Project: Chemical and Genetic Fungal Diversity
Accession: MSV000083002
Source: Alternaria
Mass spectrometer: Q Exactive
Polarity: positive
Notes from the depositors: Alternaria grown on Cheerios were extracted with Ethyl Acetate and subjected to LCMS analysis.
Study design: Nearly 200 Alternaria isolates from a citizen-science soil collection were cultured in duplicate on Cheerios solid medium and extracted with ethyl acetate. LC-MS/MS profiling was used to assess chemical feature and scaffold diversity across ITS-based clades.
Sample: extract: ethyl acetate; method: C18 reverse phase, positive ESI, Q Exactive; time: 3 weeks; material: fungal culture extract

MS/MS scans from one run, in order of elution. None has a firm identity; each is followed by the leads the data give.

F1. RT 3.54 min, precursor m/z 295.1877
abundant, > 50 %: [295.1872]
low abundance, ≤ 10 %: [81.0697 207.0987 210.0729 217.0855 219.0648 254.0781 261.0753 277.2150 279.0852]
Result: By mass alone: 81.0697 C6H9+.

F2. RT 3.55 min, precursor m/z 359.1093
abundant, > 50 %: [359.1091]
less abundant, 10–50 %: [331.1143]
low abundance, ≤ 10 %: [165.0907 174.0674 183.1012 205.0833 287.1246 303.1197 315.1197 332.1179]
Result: Ion C17H20NaO7+, likely [M+Na]+ of C17H20O7; structure open. Confidence 0.78.
Assigned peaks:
- 359.1091: C17H20NaO7+ precursor
- 331.1143: C16H20NaO6+ (loss of CO)
- 315.1197: C16H20NaO5+ (loss of CO2)
- 303.1197: C15H20NaO5+ (loss of C2O2)
- 287.1246: C15H20NaO4+ (loss of C2O3)
- 205.0833: C10H14NaO3+
- 183.1012: C10H15O3+
- 165.0907: C10H13O2+

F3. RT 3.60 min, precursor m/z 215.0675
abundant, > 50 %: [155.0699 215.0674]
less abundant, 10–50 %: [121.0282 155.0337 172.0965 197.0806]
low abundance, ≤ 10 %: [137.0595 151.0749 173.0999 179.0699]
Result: Tentative composition C11H12NaO3+. Confidence 0.65.
Assigned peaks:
- 215.0674: C11H12NaO3+ precursor
- 179.0699: C10H11O3+ (loss of CHNa)
- 155.0699: C8H11O3+ (loss of C3HNa)
- 151.0749: C9H11O2+ (loss of C2HNaO)
- 137.0595: C8H9O2+ (loss of C3H3NaO)
- 121.0282: C7H5O2+ (loss of C4H7NaO)

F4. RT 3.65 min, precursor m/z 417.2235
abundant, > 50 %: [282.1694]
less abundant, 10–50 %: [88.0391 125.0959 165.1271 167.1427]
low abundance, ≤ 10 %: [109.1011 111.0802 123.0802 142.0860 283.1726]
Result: Tentative composition C22H34NaO6+. This scan alone may not settle the call. Some main peaks are unassigned, so the spectrum may be mixed.

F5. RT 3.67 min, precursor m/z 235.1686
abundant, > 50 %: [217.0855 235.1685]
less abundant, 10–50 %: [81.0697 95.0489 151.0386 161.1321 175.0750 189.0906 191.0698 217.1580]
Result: The ion is C15H23O2+. Confidence 1.00.
Assigned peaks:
- 235.1685: C15H23O2+ precursor
- 217.1580: C15H21O+ (loss of H2O)
- 161.1321: C12H17+ (loss of C3H6O2)
- 95.0489: C6H7O+
- 81.0697: C6H9+

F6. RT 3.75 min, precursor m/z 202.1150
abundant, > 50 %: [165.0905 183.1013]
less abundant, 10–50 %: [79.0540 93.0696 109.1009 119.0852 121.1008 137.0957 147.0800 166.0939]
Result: Ion C10H17O4+, likely [M+H]+ of C10H16O4; structure open. What was isolated is the M+1 isotope of that ion. Confidence 0.86.

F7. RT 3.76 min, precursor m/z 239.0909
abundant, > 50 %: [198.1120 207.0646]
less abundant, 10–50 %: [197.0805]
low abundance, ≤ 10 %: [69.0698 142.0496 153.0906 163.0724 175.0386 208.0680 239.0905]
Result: The ion is C12H15O5+. This scan alone may not settle the call. Confidence 0.96.
Assigned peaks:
- 239.0905: C12H15O5+ precursor
- 207.0646: C11H11O4+ (loss of CH4O)
- 197.0805: C10H13O4+ (loss of C2H2O)
- 175.0386: C10H7O3+ (loss of C2H8O2)
- 153.0906: C9H13O2+ (loss of C3H2O3)
- 69.0698: C5H9+

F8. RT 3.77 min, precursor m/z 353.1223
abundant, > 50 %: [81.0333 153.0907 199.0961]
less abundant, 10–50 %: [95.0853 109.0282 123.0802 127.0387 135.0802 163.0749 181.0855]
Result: Ion C17H21O8+, likely [M+H]+ of C17H20O8; structure open. Confidence 0.83.
Assigned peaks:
- 199.0961: C10H15O4+
- 181.0855: C10H13O3+
- 163.0749: C10H11O2+
- 153.0907: C9H13O2+
- 135.0802: C9H11O+
- 127.0387: C6H7O3+
- 123.0802: C8H11O+
- 109.0282: C6H5O2+
- 95.0853: C7H11+
- 81.0333: C5H5O+

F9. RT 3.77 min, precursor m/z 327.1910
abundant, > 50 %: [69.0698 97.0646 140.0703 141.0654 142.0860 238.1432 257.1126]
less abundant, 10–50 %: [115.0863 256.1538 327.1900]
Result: Tentative composition C16H27N2O5+. Another ion of the same compound would help confirm this. Confidence 0.70.
Assigned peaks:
- 327.1900: C16H27N2O5+ precursor
- 257.1126: C11H17N2O5+ (loss of C5H10)
- 256.1538: C13H22NO4+ (loss of C3H5NO)
- 238.1432: C13H20NO3+ (loss of C3H7NO2)
- 142.0860: C7H12NO2+
- 141.0654: C6H9N2O2+
- 140.0703: C7H10NO2+
- 115.0863: C5H11N2O+
- 97.0646: C6H9O+
- 69.0698: C5H9+

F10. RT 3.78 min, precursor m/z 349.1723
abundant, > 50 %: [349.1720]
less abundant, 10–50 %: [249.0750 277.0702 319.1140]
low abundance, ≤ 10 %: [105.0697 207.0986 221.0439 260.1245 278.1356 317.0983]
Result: Tentative composition C16H26N2NaO5+. Another ion of the same compound would help confirm this.

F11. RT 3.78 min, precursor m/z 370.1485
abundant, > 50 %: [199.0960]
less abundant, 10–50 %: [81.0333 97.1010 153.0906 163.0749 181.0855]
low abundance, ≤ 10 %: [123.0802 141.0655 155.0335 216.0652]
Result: Tentative composition C17H24NO8+. Confidence 0.61.
Assigned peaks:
- 199.0960: C10H15O4+
- 181.0855: C10H13O3+
- 163.0749: C10H11O2+
- 155.0335: C7H7O4+
- 153.0906: C9H13O2+
- 123.0802: C8H11O+
- 97.1010: C7H13+
- 81.0333: C5H5O+

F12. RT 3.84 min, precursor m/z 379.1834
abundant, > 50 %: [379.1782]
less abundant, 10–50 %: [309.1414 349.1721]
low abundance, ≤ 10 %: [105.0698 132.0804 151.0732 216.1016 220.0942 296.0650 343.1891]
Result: Mass differences fit CH2O to 349.1721. By mass alone: 132.0804 C9H10N+, 105.0698 C8H9+.

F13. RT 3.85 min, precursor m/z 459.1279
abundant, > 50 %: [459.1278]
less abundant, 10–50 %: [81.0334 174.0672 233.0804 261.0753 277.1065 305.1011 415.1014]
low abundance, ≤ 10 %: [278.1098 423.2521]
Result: Tentative composition C23H23O10+. Confidence 0.78.
Assigned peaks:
- 459.1278: C23H23O10+ precursor
- 415.1014: C21H19O9+ (loss of C2H4O)
- 305.1011: C16H17O6+
- 277.1065: C15H17O5+
- 261.0753: C14H13O5+
- 233.0804: C13H13O4+
- 174.0672: C11H10O2+•
- 81.0334: C5H5O+

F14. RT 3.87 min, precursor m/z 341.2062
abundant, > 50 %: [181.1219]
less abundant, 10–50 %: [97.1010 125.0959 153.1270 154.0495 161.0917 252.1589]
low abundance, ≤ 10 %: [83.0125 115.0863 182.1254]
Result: Tentative composition C17H29N2O5+. Confidence 0.56.
Assigned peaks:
- 252.1589: C14H22NO3+ (loss of C3H7NO2)
- 181.1219: C11H17O2+
- 161.0917: C6H13N2O3+
- 154.0495: C7H8NO3+
- 153.1270: C10H17O+
- 125.0959: C8H13O+
- 115.0863: C5H11N2O+
- 97.1010: C7H13+
- 83.0125: C4H3O2+

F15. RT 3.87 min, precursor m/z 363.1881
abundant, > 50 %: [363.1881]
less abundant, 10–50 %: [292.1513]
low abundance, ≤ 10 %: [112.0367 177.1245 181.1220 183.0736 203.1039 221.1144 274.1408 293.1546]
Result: Tentative composition C17H28N2NaO5+. Confidence 0.68.
Assigned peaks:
- 363.1881: C17H28N2NaO5+ precursor
- 292.1513: C14H23NNaO4+ (loss of C3H5NO)
- 274.1408: C14H21NNaO3+ (loss of C3H7NO2)
- 221.1144: C11H18NaO3+
- 183.0736: C6H12N2NaO3+
- 177.1245: C10H18NaO+
- 112.0367: C3H7NNaO2+
